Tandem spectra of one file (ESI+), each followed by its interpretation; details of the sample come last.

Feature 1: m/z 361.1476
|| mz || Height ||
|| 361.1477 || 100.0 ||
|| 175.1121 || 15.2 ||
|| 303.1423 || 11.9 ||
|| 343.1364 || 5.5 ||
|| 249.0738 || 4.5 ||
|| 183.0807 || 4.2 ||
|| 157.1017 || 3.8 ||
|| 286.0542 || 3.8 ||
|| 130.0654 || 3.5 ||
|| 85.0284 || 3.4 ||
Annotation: Mass differences fit H2O to 343.1364. By mass alone: 157.1017 C12H13+, 130.0654 C9H8N+, 85.0284 C4H5O2+. No confident formula. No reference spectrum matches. Energy setting: 30.

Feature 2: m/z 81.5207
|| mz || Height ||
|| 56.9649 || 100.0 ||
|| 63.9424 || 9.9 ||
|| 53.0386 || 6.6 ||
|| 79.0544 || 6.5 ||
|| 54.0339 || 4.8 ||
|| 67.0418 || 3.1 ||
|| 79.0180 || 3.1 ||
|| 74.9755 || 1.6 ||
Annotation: No confident formula. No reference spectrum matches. Energy setting: 30.

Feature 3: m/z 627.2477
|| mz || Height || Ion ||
|| 393.2095 || 100.0 || C16H34NaO9+ ||
|| 451.2149 || 67.6 || C18H36NaO11+ (C6H8O6 lost) ||
Annotation: Likely formula C24H44O17 ([M+Na]+, ion C24H44NaO17+). This ion alone may not settle the call. Confidence 0.74. Energy setting: 50.

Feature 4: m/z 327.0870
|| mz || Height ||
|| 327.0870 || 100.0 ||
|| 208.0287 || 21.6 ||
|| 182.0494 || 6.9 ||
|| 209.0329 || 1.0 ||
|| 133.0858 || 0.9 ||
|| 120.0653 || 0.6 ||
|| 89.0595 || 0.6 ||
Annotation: Ion formula C13H20NaO6S+; adduct and structure open. This ion alone may not settle the call. Energy setting: 10.

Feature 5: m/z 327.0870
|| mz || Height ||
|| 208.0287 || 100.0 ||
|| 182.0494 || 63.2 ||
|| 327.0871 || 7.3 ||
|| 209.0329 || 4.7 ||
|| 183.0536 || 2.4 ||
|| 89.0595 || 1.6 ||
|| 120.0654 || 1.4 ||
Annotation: Ion formula C13H20NaO6S+; adduct and structure open. This ion alone may not settle the call. Some main peaks are unassigned, so the spectrum may be mixed. Energy setting: 25.

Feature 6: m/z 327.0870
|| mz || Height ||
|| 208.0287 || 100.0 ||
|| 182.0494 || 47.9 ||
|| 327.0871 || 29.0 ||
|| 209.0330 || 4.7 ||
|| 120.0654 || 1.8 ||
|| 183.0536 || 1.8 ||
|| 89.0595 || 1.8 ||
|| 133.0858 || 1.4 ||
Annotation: Ion formula C13H20NaO6S+; adduct and structure open. This ion alone may not settle the call. Some main peaks are unassigned, so the spectrum may be mixed. Energy setting: 20.

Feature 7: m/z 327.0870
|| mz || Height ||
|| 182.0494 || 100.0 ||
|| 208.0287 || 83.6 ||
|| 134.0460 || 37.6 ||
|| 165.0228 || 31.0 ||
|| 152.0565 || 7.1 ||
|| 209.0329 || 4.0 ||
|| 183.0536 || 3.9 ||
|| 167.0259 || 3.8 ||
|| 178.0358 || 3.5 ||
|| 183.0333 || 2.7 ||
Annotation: Ion formula C13H20NaO6S+; adduct and structure open. This ion alone may not settle the call. Some main peaks are unassigned, so the spectrum may be mixed. Energy setting: 50.

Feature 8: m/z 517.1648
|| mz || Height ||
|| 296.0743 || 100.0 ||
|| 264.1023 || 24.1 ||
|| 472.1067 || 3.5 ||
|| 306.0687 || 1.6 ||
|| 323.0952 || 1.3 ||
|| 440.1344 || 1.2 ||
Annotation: Candidate ion formulas, none certain: C25H29N2O8S+ 0.61. Assuming C25H29N2O8S+: assigned ions: 296.0743 C17H14NO2S+, 264.1023 C17H14NO2+. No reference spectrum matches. Energy setting: 40.

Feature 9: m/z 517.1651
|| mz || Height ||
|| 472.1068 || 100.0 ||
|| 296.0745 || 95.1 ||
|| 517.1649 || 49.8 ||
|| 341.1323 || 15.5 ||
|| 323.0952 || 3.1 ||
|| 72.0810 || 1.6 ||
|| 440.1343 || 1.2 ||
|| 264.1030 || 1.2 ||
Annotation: Mass differences fit C2H7N to 472.1068, C6H8O6 to 341.1323. Candidate ion formulas, none certain: C19H30N2NaO13+ 0.20; C25H29N2O8S+ 0.16. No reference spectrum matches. Energy setting: 25.

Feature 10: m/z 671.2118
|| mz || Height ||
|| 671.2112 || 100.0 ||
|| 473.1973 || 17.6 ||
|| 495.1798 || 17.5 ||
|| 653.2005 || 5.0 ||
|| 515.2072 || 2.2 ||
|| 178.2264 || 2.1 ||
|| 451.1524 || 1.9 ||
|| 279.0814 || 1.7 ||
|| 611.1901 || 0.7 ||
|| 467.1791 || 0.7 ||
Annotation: Mass differences fit H2O to 653.2005, C6H8O6 to 495.1798. No confident formula. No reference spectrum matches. Energy setting: 30.

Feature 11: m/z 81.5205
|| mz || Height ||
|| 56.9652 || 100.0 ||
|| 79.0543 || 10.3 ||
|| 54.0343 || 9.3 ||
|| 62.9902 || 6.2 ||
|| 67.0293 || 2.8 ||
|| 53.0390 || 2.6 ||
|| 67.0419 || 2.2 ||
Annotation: No confident formula. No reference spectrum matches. Energy setting: 10.

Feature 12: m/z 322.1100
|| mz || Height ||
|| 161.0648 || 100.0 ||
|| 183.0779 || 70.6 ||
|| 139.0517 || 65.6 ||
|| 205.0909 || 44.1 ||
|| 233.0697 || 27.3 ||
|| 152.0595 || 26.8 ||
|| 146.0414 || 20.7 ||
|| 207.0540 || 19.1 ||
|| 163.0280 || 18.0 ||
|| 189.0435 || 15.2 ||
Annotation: No confident formula. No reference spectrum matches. Energy setting: 50.

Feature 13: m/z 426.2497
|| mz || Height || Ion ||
|| 426.2493 || 100.0 || C22H36NO7+ (precursor) ||
|| 264.1963 || 26.9 || C16H26NO2+ (C6H10O5 lost) ||
|| 58.0654 || 6.8 || C3H8N+ ||
|| 251.1259 || 4.5 ||  ||
|| 251.0914 || 3.8 || C13H15O5+ (C9H21NO2 lost) ||
|| 250.1115 || 3.8 ||  ||
|| 178.2250 || 2.5 ||  ||
|| 250.0530 || 2.3 ||  ||
|| 137.0598 || 2.3 || C8H9O2+ ||
|| 403.1292 || 1.8 ||  ||
Annotation: Best ion formula, uncertain: C22H36NO7+. Confidence 0.67. Energy setting: 15.

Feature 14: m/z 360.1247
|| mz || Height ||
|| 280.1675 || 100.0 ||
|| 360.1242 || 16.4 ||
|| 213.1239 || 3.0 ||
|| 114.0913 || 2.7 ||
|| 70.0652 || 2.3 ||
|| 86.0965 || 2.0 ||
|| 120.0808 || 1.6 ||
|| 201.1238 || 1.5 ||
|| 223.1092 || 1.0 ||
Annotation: Mass differences fit SO3 to 280.1675. Candidate ion formulas, none certain: C17H23NNaO4S+ 0.09. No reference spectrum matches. Energy setting: 30.

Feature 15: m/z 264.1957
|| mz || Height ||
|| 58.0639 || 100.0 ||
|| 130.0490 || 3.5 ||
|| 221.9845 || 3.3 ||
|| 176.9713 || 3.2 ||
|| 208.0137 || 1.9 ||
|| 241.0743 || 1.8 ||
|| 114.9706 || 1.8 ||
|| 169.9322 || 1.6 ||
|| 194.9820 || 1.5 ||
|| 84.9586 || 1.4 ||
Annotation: Best ion formula, uncertain: C16H26NO2+. A better scan would help confirm this. Energy setting: 30.

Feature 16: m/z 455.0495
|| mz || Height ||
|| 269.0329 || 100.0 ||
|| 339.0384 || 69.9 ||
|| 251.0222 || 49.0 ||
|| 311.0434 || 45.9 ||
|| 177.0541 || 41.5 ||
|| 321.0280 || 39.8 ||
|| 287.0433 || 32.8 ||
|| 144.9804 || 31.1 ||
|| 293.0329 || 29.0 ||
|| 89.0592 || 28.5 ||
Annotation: Likely metal adduct ion. Confidence 0.62. Energy setting: 30.

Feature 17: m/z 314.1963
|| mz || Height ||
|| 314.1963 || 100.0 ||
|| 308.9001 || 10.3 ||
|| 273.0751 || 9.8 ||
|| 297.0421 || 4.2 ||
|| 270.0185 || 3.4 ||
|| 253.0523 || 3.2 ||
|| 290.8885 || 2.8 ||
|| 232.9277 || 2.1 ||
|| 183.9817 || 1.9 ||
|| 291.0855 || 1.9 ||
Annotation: Best ion formula, uncertain: C16H28NO5+. A better scan would help confirm this. Energy setting: 10.

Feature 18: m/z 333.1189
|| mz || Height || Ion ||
|| 157.0864 || 100.0 || C8H13O3+ (C6H8O6 lost) ||
|| 248.0362 || 11.6 ||  ||
|| 333.1180 || 9.5 || C14H21O9+ (precursor) ||
|| 292.0620 || 6.6 ||  ||
|| 147.1131 || 5.7 ||  ||
|| 292.8889 || 5.0 ||  ||
|| 309.9010 || 3.6 ||  ||
|| 230.1755 || 3.5 ||  ||
|| 292.9243 || 3.0 ||  ||
|| 314.9076 || 3.0 ||  ||
Annotation: Best ion formula, uncertain: C14H21O9+. A better scan would help confirm this. Confidence 0.81. Energy setting: 10.

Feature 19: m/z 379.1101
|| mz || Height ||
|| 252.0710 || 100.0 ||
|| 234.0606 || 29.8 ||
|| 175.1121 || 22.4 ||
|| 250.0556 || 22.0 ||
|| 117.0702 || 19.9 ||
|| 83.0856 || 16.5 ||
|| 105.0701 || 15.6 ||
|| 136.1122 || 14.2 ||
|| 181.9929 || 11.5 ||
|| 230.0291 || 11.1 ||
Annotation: By mass alone: 136.1122 C9H14N+, 117.0702 C9H9+, 105.0701 C8H9+, 83.0856 C6H11+. Candidate ion formulas, none certain: C12H19N4O10+ 0.37; C18H17F2N2O5+ 0.31. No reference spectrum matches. Energy setting: 50.

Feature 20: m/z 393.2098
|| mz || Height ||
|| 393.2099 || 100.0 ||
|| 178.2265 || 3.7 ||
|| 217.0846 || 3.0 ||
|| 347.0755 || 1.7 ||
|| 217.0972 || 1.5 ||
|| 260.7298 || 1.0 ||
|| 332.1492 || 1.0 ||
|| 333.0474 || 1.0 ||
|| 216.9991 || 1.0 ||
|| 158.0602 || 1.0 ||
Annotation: Ion formula C16H34NaO9+; adduct and structure open. This ion alone may not settle the call. Energy setting: 10.

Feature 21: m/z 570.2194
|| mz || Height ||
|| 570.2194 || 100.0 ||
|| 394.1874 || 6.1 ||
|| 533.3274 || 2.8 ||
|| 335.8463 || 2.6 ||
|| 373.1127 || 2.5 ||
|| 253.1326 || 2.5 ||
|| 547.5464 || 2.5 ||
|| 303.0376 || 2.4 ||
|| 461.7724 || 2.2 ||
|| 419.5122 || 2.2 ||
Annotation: Best ion formula, uncertain: C26H36NO13+. A better scan would help confirm this. Energy setting: 10.

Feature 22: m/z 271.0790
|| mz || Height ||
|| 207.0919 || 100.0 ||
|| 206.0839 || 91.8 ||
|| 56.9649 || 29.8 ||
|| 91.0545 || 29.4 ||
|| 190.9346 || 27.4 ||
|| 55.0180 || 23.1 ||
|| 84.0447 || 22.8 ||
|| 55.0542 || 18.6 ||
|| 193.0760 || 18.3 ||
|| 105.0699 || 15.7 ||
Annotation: Ion formula C10H16NaO7+; adduct and structure open. A better scan would help confirm this. Some main peaks are unassigned, so the spectrum may be mixed. Energy setting: 60.

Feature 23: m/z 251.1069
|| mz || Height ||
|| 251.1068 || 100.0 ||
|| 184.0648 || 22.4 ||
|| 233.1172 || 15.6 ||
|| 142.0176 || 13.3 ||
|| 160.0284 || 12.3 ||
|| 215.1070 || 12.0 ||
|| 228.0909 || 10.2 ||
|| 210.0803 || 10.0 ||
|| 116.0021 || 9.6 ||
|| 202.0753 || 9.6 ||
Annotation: Reads as calcium adduct ion (CaC11H19N2O2+). Confidence 0.60. Energy setting: 15.

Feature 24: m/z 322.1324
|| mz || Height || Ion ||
|| 322.1316 || 100.0 || C13H24NO6S+ (precursor) ||
|| 305.1056 || 51.4 || C13H21O6S+ (NH3 lost) ||
|| 201.1127 || 28.2 || C10H17O4+ (C3H7NO2S lost) ||
|| 215.0741 || 22.0 || C10H15O3S+ (C3H9NO3 lost) ||
|| 183.1018 || 19.7 || C10H15O3+ (C3H9NO3S lost) ||
|| 286.1112 || 19.1 || C13H20NO4S+ (2 H2O lost) ||
|| 299.0599 || 14.4 ||  ||
|| 304.1210 || 11.3 || C13H22NO5S+ (H2O lost) ||
|| 146.0603 || 10.6 || C9H8NO+ (C4H16O5S lost) ||
|| 165.0913 || 7.9 || C10H13O2+ (C3H11NO4S lost) ||
Annotation: Likely formula C13H23NO6S ([M+H]+, ion C13H24NO6S+). Likely class: Carboxylic acids and derivatives. A better scan would help confirm this. Confidence 0.93. Energy setting: 15.
Structure candidates for C13H23NO6S [M+H]+, most likely first: NC(CSC(CCCCCCC(=O)O)CC(=O)O)C(=O)O (in silico) 0.12; none of these 0.88

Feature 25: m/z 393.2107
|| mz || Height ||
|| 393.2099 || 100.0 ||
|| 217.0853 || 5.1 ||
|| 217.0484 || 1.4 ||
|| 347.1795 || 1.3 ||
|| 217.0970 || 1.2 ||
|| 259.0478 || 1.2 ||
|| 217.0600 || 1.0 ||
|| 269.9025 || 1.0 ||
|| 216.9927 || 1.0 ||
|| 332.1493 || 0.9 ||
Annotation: Ion formula C16H34NaO9+; adduct and structure open. This ion alone may not settle the call. Energy setting: 15.

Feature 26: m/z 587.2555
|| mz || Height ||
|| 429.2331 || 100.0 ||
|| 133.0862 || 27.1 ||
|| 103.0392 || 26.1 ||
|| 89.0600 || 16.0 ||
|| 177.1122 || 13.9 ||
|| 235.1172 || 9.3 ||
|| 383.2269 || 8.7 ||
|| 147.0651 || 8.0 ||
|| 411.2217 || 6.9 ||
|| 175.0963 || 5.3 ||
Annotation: By mass alone: 147.0651 C6H11O4+, 133.0862 C6H13O3+, 103.0392 C4H7O3+, 89.0600 C4H9O2+. No confident formula. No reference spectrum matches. Energy setting: 15.

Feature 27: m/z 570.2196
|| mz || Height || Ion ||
|| 394.1870 || 100.0 || C20H28NO7+ (C6H8O6 lost) ||
|| 196.1337 || 88.0 || C11H18NO2+ ||
|| 570.2199 || 36.1 || C26H36NO13+ (precursor) ||
|| 181.0499 || 22.4 || C9H9O4+ ||
|| 114.0666 || 6.4 ||  ||
|| 178.2255 || 4.9 ||  ||
|| 82.0654 || 4.4 || C5H8N+ ||
|| 348.7829 || 4.4 ||  ||
|| 483.5326 || 4.2 ||  ||
|| 346.2916 || 4.1 ||  ||
Annotation: Likely formula C26H35NO13 ([M+H]+, ion C26H36NO13+). Confidence 0.76. Energy setting: 25.

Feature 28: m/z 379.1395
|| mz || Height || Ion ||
|| 175.1120 || 100.0 || C12H15O+ ||
|| 196.1336 || 6.4 ||  ||
|| 156.0770 || 5.5 ||  ||
|| 141.0183 || 4.2 || C6H5O4+ ||
|| 203.0686 || 4.1 ||  ||
|| 203.1071 || 3.9 ||  ||
|| 157.1014 || 3.3 ||  ||
|| 136.0483 || 2.7 ||  ||
|| 315.1239 || 2.1 ||  ||
|| 145.1013 || 1.9 ||  ||
Annotation: Best ion formula, uncertain: C19H23O8+. This ion alone may not settle the call. Confidence 0.89. Energy setting: 20.

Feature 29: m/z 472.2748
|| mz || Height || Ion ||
|| 455.2488 || 100.0 || C20H39O11+ (NH3 lost) ||
|| 133.0858 || 19.9 || C6H13O3+ ||
|| 89.0597 || 19.2 || C4H9O2+ ||
|| 305.1596 || 14.8 ||  ||
|| 195.1229 || 11.9 || C8H19O5+ ||
|| 99.0441 || 10.5 || C5H7O2+ ||
|| 87.0441 || 7.9 || C4H7O2+ ||
|| 243.1230 || 7.8 || C12H19O5+ ||
|| 111.0441 || 7.6 || C6H7O2+ ||
|| 282.9049 || 7.0 ||  ||
Annotation: Best ion formula, uncertain: C20H42NO11+. Confidence 0.85. Energy setting: 20.

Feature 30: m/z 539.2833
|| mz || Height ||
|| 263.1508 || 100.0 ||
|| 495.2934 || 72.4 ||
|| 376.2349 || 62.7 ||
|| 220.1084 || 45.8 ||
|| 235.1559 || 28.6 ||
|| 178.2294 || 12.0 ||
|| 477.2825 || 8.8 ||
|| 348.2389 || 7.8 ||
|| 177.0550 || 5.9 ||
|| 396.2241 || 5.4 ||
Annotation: Mass differences fit CO2 to 495.2934. No confident formula. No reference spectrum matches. Energy setting: 20.

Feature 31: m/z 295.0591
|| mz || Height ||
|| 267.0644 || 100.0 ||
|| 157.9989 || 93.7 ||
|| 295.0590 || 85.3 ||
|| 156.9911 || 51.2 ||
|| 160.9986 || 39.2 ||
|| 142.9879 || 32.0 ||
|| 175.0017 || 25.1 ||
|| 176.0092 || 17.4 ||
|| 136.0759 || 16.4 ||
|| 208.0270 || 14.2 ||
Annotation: Mass differences fit CO to 267.0644. By mass alone: 136.0759 C8H10NO+. No confident formula. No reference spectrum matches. Energy setting: 25.

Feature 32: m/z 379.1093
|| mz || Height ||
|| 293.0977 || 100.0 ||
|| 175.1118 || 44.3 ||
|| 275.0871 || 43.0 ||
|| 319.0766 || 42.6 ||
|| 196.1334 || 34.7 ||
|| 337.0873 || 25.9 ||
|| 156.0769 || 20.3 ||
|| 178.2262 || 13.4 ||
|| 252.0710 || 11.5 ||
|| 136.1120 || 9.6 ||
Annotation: By mass alone: 156.0769 C6H10N3O2+, 136.1120 C9H14N+. No confident formula. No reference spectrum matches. Energy setting: 25.

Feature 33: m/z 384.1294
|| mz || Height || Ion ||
|| 208.0969 || 100.0 || C11H14NO3+ (C6H8O6 lost) ||
|| 81.0338 || 7.4 || C5H5O+ ||
|| 384.1264 || 6.7 || C17H22NO9+ (precursor) ||
|| 208.1331 || 2.0 ||  ||
|| 250.1077 || 1.6 ||  ||
|| 114.0663 || 1.6 ||  ||
|| 352.8574 || 1.5 ||  ||
|| 101.0128 || 1.4 ||  ||
|| 326.0078 || 1.4 ||  ||
|| 269.2076 || 1.4 ||  ||
Annotation: Best ion formula, uncertain: C17H22NO9+. Confidence 0.81. Energy setting: 25.

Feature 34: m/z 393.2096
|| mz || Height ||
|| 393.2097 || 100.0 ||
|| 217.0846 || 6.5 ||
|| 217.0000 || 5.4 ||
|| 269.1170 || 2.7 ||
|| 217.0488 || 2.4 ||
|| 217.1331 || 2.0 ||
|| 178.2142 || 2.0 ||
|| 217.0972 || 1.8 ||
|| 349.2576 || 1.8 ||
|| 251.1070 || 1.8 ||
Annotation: Ion formula C16H34NaO9+; adduct and structure open. This ion alone may not settle the call. Energy setting: 25.

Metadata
Species named by the depositors: Homo sapiens
Study: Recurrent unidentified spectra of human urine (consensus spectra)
